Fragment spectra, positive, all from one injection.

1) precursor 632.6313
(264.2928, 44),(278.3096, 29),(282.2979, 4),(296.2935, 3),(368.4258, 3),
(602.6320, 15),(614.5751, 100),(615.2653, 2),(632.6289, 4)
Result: Ion formula probably C42H82NO2+. This scan alone may not settle the call. Much of the strong signal is not assigned to this ion. Eluted at 25.1 min.

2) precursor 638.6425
(266.2841, 16) [C18H36N+],(270.2787, 3),(284.2944, 32) [C18H38NO+],(302.3049, 8) [C18H40NO2+],(354.3727, 15) [C23H48NO+],
(602.6230, 7) [C41H80NO+ (loss of 2 H2O)],(620.6328, 100) [C41H82NO2+ (loss of H2O)]
Result: Likely the lipid Cer 41:0;O2 (C41H83NO3, [M+H]+). (p = 0.82). Eluted at 25.1 min.

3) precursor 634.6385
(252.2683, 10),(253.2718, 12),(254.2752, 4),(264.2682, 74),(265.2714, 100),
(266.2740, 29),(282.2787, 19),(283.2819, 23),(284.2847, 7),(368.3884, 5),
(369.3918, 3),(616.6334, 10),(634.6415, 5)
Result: Ion formula probably C42H82NO2+. What was isolated is the M+2 isotope of that ion. Eluted at 25.2 min.

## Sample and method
Species: Homo sapiens
Mass spectrometer: LTQ Velos ETD
Clinical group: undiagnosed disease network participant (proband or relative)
Material: blood plasma
Method: LC-MS/MS lipidomics positive mode
Study: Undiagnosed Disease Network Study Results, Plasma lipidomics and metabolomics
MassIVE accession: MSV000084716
